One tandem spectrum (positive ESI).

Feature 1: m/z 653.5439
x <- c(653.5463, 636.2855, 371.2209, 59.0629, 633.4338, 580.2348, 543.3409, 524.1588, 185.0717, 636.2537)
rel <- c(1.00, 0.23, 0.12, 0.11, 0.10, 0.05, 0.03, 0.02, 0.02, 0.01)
Ion formula probably C38H73N2O6+. Another ion of the same compound would help confirm this. Retention 149 s.

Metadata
Organism: Homo sapiens
Method: positive mode
Material: serum
Clinical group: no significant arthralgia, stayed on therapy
Time: baseline
Treatment: before aromatase inhibitor therapy
Data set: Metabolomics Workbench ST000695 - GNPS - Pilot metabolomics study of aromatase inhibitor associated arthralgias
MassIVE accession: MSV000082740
